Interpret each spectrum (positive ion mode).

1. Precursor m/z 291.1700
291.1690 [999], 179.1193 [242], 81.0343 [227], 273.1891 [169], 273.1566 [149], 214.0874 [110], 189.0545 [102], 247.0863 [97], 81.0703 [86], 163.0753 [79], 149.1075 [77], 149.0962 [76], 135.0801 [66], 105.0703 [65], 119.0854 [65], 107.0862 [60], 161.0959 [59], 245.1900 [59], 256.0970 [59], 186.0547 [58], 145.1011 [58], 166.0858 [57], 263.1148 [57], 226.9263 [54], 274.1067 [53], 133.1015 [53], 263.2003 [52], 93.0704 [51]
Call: Small ions: 149.1075 C9H13N2+, 133.1015 C10H13+, 107.0862 C8H11+, 105.0703 C8H9+, 93.0704 C7H9+, 81.0703 C6H9+, 81.0343 C5H5O+. Retention time: 11.8 min.

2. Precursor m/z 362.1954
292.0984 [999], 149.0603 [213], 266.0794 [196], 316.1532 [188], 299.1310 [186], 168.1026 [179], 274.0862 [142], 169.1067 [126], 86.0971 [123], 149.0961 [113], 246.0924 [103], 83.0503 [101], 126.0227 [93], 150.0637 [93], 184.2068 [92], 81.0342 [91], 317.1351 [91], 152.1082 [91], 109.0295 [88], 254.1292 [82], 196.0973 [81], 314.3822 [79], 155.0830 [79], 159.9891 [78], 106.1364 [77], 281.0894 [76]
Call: Small ions: 152.1082 C9H14NO+, 86.0971 C5H12N+, 81.0342 C5H5O+. Retention time: 11.7 min.

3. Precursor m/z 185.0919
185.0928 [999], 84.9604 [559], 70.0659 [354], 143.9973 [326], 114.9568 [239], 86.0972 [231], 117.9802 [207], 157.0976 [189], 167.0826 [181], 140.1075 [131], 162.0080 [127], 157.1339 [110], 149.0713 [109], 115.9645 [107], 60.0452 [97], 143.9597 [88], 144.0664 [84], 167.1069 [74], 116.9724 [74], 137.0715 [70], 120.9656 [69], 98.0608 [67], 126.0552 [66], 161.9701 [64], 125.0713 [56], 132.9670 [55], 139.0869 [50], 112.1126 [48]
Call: Composition C8H13N2O3+; not identified further. Retention time: 11.8 min.

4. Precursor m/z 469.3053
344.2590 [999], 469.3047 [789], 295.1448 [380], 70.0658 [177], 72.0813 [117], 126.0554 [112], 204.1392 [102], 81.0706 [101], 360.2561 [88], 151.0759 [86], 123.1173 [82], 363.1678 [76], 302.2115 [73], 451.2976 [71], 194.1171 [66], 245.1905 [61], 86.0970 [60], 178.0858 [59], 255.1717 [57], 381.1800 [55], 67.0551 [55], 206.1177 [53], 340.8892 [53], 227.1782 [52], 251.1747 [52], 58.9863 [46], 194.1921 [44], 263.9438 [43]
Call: Candidate ion formulas, none certain: C28H41N2O4+ 0.80. If right, neutral C28H40N2O4, [M+H]+. Assuming C28H41N2O4+: main product ions: 451.2976 C28H39N2O3+, 360.2561 C22H34NO3+, 344.2590 C22H34NO2+, 295.1448 C18H19N2O2+, 255.1717 C13H23N2O3+, 245.1905 C17H25O+, 206.1177 C12H16NO2+, 204.1392 C13H18NO+, 194.1921 C13H24N+, 151.0759 C9H11O2+, 126.0554 C6H8NO2+, 123.1173 C9H15+, 86.0970 C5H12N+, 81.0706 C6H9+, 72.0813 C4H10N+, 70.0658 C4H8N+, 67.0551 C5H7+. Retention time: 11.8 min.

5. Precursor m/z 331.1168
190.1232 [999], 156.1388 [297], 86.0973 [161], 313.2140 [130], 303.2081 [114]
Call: Small ions: 156.1388 C9H18NO+, 86.0973 C5H12N+. Retention time: 11.8 min.

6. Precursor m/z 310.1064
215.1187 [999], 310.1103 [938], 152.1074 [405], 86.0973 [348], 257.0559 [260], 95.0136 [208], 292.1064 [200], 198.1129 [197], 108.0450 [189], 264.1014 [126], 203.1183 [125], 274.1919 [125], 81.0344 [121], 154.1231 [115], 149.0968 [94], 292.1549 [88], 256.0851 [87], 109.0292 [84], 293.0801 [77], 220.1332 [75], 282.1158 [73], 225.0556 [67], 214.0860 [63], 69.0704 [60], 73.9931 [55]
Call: Precursor loses CH2O2 to 264.1014. Small ions: 154.1231 C9H16NO+, 152.1074 C9H14NO+, 149.0968 C10H13O+, 109.0292 C6H5O2+, 108.0450 C6H6NO+, 95.0136 C5H3O2+, 86.0973 C5H12N+, 81.0344 C5H5O+, 69.0704 C5H9+. Retention time: 11.8 min.

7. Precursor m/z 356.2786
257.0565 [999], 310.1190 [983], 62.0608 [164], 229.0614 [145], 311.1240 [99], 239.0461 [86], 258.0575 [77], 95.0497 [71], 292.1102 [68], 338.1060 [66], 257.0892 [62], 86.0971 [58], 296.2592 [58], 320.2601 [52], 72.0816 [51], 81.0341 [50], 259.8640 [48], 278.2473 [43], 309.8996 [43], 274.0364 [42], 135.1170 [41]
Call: Small ions: 95.0497 C6H7O+, 86.0971 C5H12N+, 72.0816 C4H10N+, 62.0608 C2H8NO+. Retention time: 11.8 min.

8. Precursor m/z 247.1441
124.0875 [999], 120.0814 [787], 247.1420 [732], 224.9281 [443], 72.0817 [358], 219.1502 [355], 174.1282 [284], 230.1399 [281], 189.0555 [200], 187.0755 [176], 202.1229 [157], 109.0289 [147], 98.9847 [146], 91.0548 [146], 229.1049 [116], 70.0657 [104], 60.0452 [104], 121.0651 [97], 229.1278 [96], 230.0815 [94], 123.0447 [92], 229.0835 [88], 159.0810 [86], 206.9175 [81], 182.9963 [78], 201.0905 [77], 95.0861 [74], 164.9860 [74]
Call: Precursor loses CO to 219.1502, CH3NO to 202.1229. Small ions: 174.1282 C12H16N+, 124.0875 C6H10N3+, 123.0447 C7H7O2+, 121.0651 C8H9O+, 120.0814 C8H10N+, 109.0289 C6H5O2+, 95.0861 C7H11+, 91.0548 C7H7+, 72.0817 C4H10N+, 70.0657 C4H8N+, 60.0452 C2H6NO+. Retention time: 11.8 min.

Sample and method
Source given for the study: cereal vinegar sediment (food)
MS platform: Q Exactive HF-X
Preparation in this study: 100 mg sediment extracted with 80% methanol containing 2-chlorophenylalanine, bead grinding, ultrasonication, centrifugation, 0.22 um filtration. Vanquish UHPLC, HSS T3 column, Q Exactive HF-X, positive mode, DDA HCD.
Method: positive mode, HSS T3, Q Exactive HF-X
Extract: 80% methanol
Material: cereal vinegar sediment
Study: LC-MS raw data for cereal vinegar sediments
